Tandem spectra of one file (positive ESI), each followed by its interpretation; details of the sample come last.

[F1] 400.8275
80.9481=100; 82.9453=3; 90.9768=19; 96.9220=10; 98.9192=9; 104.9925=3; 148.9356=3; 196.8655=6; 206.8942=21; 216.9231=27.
Likely inorganic or metal-containing ion. Estimated probability 0.80. Eluted at 0.3 min.

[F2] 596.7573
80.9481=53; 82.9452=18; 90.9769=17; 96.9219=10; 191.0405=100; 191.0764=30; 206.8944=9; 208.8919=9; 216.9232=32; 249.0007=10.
Likely inorganic or metal-containing ion. Estimated probability 0.80. Eluted at 0.3 min.

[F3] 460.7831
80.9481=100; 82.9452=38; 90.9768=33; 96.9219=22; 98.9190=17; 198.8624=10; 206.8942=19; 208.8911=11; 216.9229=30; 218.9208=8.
Likely inorganic or metal-containing ion. Estimated probability 0.80. Eluted at 0.3 min.

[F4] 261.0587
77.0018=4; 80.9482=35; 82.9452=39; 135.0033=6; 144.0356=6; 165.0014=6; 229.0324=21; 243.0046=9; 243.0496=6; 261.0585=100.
Likely formula C8H14O8 ([M+Na]+, ion C8H14NaO8+). Eluted at 0.4 min.

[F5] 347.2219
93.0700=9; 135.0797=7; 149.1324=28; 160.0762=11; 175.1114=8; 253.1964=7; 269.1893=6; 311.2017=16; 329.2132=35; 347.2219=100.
Likely formula C21H30O4 ([M+H]+, ion C21H31O4+). Eluted at 3.3 min.

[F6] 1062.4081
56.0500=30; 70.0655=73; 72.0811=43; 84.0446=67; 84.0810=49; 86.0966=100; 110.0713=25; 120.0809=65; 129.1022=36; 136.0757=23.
Fragments with one fitting formula: 136.0757 C8H10NO+, 129.1022 C6H13N2O+, 120.0809 C8H10N+, 110.0713 C5H8N3+, 86.0966 C5H12N+, 84.0810 C5H10N+, 84.0446 C4H6NO+, 72.0811 C4H10N+, 70.0655 C4H8N+, 56.0500 C3H6N+. Eluted at 3.7 min.

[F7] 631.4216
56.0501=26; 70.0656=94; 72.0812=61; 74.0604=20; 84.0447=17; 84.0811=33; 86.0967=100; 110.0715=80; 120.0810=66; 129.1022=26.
Fragments with one fitting formula: 129.1022 C6H13N2O+, 120.0810 C8H10N+, 110.0715 C5H8N3+, 86.0967 C5H12N+, 84.0811 C5H10N+, 84.0447 C4H6NO+, 74.0604 C3H8NO+, 72.0812 C4H10N+, 70.0656 C4H8N+, 56.0501 C3H6N+. Eluted at 3.9 min.

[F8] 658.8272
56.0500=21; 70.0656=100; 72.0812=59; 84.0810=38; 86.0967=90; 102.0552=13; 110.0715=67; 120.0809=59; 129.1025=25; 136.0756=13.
Fragments with one fitting formula: 136.0756 C8H10NO+, 129.1025 C6H13N2O+, 120.0809 C8H10N+, 110.0715 C5H8N3+, 102.0552 C4H8NO2+, 86.0967 C5H12N+, 84.0810 C5H10N+, 72.0812 C4H10N+, 70.0656 C4H8N+, 56.0500 C3H6N+. Eluted at 4.0 min.

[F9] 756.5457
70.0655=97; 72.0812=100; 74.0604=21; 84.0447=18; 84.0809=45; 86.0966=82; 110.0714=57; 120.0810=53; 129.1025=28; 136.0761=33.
Fragments with one fitting formula: 136.0761 C8H10NO+, 129.1025 C6H13N2O+, 120.0810 C8H10N+, 110.0714 C5H8N3+, 86.0966 C5H12N+, 84.0809 C5H10N+, 84.0447 C4H6NO+, 74.0604 C3H8NO+, 72.0812 C4H10N+, 70.0655 C4H8N+. Eluted at 4.0 min.

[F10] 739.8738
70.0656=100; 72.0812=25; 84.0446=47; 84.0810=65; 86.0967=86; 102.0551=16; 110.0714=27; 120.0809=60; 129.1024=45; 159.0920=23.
Fragments with one fitting formula: 159.0920 C10H11N2+, 129.1024 C6H13N2O+, 120.0809 C8H10N+, 110.0714 C5H8N3+, 102.0551 C4H8NO2+, 86.0967 C5H12N+, 84.0810 C5H10N+, 84.0446 C4H6NO+, 72.0812 C4H10N+, 70.0656 C4H8N+. Eluted at 4.2 min.

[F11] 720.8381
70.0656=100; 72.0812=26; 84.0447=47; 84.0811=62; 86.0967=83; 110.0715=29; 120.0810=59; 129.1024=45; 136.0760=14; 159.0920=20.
Fragments with one fitting formula: 159.0920 C10H11N2+, 136.0760 C8H10NO+, 129.1024 C6H13N2O+, 120.0810 C8H10N+, 110.0715 C5H8N3+, 86.0967 C5H12N+, 84.0811 C5H10N+, 84.0447 C4H6NO+, 72.0812 C4H10N+, 70.0656 C4H8N+. Eluted at 4.3 min.

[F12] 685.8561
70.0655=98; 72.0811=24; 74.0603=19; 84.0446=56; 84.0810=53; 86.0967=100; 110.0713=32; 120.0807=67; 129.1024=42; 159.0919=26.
Fragments with one fitting formula: 159.0919 C10H11N2+, 129.1024 C6H13N2O+, 120.0807 C8H10N+, 110.0713 C5H8N3+, 86.0967 C5H12N+, 84.0810 C5H10N+, 84.0446 C4H6NO+, 74.0603 C3H8NO+, 72.0811 C4H10N+, 70.0655 C4H8N+. Eluted at 4.3 min.

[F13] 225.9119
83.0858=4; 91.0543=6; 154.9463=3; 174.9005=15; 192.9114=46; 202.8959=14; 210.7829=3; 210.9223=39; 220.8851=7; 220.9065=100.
Likely inorganic or metal-containing ion. Estimated probability 0.80. Eluted at 4.6 min.

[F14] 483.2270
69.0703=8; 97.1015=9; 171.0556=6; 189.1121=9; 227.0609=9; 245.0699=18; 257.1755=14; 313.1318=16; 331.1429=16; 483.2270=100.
Fragments with one fitting formula: 97.1015 C7H13+, 69.0703 C5H9+. Eluted at 4.9 min.

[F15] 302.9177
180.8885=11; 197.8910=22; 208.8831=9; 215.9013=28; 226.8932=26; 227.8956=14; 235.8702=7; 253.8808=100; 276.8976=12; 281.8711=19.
Likely inorganic or metal-containing ion. Estimated probability 0.80. Eluted at 10.4 min.

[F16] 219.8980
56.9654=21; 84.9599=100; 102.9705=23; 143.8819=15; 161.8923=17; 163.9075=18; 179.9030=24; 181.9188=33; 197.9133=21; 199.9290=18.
Likely inorganic or metal-containing ion. Estimated probability 0.80. Eluted at 10.4 min.

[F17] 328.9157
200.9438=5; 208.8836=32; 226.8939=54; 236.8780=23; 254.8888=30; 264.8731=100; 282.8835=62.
Likely inorganic or metal-containing ion. Estimated probability 0.80. Eluted at 10.6 min.

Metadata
Organism or sample type: Homo sapiens
Instrument: Q Exactive
Time: day 0 of diet
Treatment: Rox diet
Clinical group: rheumatoid arthritis
Material: blood serum
Project: Pilot Data - Human Rheumatoid arthritis
Accession: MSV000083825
